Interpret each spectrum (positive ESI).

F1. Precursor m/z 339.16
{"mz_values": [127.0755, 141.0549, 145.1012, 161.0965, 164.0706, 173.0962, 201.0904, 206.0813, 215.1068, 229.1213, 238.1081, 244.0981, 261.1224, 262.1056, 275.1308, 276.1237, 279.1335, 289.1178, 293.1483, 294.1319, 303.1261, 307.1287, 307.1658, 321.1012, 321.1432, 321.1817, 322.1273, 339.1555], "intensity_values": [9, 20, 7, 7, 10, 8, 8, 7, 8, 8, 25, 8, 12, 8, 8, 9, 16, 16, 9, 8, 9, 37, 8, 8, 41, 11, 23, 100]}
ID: Reads as metal adduct ion. Confidence 0.55. It comes off at 220 s.

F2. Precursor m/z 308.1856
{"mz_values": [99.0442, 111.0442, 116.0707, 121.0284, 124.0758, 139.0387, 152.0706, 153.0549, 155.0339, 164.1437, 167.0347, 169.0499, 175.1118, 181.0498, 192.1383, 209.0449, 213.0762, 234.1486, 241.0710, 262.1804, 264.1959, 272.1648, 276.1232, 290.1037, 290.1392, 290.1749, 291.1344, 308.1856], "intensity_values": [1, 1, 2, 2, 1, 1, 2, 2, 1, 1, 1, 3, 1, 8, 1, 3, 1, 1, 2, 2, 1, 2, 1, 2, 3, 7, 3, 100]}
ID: Fragments with one fitting formula: 164.1437 C11H18N+, 153.0549 C8H9O3+, 124.0758 C7H10NO+, 116.0707 C5H10NO2+, 111.0442 C6H7O2+, 99.0442 C5H7O2+. It comes off at 206 s.

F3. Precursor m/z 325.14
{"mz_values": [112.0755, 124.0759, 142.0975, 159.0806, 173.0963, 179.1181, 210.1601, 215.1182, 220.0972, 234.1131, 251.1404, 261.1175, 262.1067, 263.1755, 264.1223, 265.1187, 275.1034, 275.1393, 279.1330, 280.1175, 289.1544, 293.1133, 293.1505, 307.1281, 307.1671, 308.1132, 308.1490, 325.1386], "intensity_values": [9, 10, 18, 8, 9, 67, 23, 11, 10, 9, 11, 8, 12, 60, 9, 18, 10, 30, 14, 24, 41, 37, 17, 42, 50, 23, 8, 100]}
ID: Fragments with one fitting formula: 142.0975 C6H12N3O+, 124.0759 C7H10NO+. It comes off at 205 s.

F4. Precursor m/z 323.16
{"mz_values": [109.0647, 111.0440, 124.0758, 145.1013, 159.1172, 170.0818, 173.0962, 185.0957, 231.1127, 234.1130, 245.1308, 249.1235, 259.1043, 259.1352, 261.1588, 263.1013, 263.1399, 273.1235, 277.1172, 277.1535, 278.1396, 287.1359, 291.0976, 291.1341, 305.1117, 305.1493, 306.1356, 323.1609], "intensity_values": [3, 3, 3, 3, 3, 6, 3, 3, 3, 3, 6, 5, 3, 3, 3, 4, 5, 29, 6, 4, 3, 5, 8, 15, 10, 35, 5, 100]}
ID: Fragments with one fitting formula: 170.0818 C8H12NO3+, 159.1172 C12H15+, 145.1013 C11H13+, 124.0758 C7H10NO+. It comes off at 211 s.

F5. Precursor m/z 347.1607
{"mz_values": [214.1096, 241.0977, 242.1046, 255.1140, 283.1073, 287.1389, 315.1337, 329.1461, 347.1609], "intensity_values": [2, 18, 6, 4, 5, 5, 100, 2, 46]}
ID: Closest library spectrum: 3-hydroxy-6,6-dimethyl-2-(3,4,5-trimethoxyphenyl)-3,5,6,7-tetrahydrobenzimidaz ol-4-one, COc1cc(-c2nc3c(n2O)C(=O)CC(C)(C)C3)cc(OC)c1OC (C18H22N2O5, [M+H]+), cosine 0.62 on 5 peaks; too weak to name it. It comes off at 223 s.

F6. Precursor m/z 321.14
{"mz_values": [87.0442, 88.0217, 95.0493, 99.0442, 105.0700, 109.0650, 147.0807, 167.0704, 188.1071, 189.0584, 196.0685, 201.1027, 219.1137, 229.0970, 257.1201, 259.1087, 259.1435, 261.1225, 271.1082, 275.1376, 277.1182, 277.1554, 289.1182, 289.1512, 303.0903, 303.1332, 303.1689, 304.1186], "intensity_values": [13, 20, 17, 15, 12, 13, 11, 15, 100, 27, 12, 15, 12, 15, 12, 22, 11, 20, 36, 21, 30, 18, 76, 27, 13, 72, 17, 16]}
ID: Probably not a sample metabolite as such: calcium adduct ion, CaC11H27N3O3S+. Confidence 0.53. It comes off at 198 s.

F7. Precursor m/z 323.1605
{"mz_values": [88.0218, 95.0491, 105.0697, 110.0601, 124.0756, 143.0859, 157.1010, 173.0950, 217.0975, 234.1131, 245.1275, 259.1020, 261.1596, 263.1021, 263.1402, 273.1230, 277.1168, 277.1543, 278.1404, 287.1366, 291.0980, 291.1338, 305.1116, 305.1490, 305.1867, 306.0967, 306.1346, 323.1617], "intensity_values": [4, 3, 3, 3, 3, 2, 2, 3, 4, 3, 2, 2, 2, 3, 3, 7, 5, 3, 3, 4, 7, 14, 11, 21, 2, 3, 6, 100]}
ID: Fragments with one fitting formula: 157.1010 C12H13+, 143.0859 C11H11+, 105.0697 C8H9+. It comes off at 199 s.

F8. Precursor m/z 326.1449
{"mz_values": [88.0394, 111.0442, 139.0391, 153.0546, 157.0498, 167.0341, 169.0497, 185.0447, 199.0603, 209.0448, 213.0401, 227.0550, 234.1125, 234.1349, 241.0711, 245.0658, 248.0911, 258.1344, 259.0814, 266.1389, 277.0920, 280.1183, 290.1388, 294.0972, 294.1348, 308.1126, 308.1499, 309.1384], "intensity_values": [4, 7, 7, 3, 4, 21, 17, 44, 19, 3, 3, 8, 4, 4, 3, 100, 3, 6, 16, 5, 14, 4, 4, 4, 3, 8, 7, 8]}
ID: Fragments with one fitting formula: 111.0442 C6H7O2+. It comes off at 215 s.

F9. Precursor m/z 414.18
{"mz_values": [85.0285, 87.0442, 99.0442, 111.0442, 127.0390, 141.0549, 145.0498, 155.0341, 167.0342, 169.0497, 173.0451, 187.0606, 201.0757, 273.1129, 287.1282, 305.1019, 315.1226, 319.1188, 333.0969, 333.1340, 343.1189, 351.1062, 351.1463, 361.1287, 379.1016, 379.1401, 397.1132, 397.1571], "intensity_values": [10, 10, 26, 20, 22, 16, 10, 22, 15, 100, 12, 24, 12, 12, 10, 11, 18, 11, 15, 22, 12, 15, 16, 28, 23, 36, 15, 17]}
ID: Reads as metal adduct ion. This scan alone may not settle the call. Confidence 0.73. It comes off at 214 s.

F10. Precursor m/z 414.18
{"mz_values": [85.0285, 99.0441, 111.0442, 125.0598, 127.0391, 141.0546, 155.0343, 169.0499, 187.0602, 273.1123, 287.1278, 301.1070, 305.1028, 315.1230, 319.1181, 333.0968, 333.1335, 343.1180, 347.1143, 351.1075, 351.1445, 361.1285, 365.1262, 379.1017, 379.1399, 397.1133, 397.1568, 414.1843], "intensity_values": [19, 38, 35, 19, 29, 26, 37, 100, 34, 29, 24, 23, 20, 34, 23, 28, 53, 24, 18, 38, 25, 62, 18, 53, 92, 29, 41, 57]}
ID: Reads as metal adduct ion. This scan alone may not settle the call. Confidence 0.73. It comes off at 219 s.

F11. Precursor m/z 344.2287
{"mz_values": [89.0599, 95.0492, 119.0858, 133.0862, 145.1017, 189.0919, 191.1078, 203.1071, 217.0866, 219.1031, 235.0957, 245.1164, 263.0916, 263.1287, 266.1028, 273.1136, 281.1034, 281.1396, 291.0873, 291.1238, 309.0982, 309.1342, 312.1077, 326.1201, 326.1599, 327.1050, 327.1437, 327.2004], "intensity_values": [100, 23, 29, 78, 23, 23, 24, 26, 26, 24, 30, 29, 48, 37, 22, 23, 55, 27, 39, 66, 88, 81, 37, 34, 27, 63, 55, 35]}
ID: Fragments with one fitting formula: 133.0862 C6H13O3+, 119.0858 C9H11+, 95.0492 C6H7O+, 89.0599 C4H9O2+. Possible markers: 133.0862 (polyethylene glycol unit), 89.0599 (polyethylene glycol unit). It comes off at 200 s.

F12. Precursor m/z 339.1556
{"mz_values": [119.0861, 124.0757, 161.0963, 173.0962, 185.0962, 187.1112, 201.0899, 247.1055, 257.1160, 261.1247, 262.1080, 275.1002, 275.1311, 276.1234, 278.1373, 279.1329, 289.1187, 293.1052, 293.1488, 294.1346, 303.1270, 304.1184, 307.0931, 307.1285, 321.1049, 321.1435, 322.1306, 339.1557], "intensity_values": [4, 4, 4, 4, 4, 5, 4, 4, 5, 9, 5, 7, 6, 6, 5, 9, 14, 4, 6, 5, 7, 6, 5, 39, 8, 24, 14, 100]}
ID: Fragments with one fitting formula: 119.0861 C9H11+. It comes off at 201 s.

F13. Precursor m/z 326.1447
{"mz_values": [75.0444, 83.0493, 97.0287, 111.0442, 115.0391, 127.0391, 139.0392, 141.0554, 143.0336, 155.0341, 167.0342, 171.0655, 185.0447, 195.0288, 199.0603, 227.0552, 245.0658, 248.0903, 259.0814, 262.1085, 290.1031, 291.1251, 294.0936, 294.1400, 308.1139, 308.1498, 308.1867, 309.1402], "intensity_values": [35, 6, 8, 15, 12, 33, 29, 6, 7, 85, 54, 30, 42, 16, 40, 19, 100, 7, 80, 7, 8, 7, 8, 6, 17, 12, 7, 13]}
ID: Fragments with one fitting formula: 141.0554 C7H9O3+, 115.0391 C5H7O3+, 111.0442 C6H7O2+, 97.0287 C5H5O2+, 83.0493 C5H7O+, 75.0444 C3H7O2+. It comes off at 200 s.

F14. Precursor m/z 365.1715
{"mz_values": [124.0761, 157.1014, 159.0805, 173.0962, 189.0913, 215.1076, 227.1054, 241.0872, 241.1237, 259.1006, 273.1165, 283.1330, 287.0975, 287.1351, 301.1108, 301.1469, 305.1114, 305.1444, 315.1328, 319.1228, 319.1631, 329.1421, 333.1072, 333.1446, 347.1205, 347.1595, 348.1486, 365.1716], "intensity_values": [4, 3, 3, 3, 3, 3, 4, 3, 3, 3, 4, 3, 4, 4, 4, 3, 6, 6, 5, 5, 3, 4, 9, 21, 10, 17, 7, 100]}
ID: Fragments with one fitting formula: 157.1014 C12H13+, 124.0761 C7H10NO+. It comes off at 219 s.

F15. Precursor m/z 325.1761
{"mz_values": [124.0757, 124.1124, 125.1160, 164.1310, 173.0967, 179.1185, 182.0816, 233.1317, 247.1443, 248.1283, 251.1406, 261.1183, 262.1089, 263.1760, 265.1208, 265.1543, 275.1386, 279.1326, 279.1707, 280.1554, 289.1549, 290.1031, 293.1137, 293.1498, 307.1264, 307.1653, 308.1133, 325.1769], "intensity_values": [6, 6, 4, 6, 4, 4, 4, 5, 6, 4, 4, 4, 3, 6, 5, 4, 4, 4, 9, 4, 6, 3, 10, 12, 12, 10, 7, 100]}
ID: Fragments with one fitting formula: 124.1124 C8H14N+. It comes off at 215 s.

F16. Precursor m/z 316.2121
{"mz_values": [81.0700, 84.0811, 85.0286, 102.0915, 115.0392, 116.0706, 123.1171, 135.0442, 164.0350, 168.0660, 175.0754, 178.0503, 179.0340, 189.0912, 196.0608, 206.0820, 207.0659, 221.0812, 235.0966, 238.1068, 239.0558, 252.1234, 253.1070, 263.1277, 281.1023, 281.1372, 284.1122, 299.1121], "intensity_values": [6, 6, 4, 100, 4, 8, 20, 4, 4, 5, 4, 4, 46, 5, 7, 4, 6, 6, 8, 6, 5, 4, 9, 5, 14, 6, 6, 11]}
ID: Fragments with one fitting formula: 123.1171 C9H15+, 116.0706 C5H10NO2+, 102.0915 C5H12NO+, 84.0811 C5H10N+, 81.0700 C6H9+. It comes off at 204 s.

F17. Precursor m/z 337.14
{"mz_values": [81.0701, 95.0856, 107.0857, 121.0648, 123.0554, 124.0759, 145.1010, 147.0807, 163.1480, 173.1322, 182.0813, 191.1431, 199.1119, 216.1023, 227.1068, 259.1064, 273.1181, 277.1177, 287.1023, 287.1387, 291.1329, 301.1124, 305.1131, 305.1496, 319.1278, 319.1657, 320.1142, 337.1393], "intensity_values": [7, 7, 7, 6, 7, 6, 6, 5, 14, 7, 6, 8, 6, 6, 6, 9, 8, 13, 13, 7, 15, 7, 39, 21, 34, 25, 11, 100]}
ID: Fragments with one fitting formula: 173.1322 C13H17+, 163.1480 C12H19+, 145.1010 C11H13+, 124.0759 C7H10NO+, 123.0554 C6H7N2O+, 107.0857 C8H11+, 95.0856 C7H11+, 81.0701 C6H9+. It comes off at 205 s.

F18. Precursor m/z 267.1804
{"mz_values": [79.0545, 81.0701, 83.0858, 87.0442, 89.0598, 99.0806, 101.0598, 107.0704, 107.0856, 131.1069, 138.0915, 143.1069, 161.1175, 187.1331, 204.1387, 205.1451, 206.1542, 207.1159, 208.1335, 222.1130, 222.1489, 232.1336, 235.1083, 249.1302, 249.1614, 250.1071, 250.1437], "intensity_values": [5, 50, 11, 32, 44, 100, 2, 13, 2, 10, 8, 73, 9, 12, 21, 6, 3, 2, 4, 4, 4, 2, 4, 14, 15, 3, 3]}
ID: Fragments with one fitting formula: 161.1175 C8H17O3+, 138.0915 C8H12NO+, 131.1069 C7H15O2+, 107.0704 C4H11O3+, 89.0598 C4H9O2+. Possible markers: 89.0598 (polyethylene glycol unit). It comes off at 225 s.

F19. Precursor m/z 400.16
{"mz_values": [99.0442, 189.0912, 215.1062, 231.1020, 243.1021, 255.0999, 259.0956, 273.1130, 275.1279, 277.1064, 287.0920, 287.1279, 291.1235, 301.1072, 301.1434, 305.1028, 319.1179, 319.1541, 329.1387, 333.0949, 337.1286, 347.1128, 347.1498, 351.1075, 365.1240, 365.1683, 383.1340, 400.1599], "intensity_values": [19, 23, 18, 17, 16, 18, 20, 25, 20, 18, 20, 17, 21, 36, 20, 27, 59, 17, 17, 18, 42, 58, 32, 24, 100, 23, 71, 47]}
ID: Fragments with one fitting formula: 99.0442 C5H7O2+. It comes off at 220 s.

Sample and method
Source given for the study: environmental samples
Acquired on: Q Exactive
This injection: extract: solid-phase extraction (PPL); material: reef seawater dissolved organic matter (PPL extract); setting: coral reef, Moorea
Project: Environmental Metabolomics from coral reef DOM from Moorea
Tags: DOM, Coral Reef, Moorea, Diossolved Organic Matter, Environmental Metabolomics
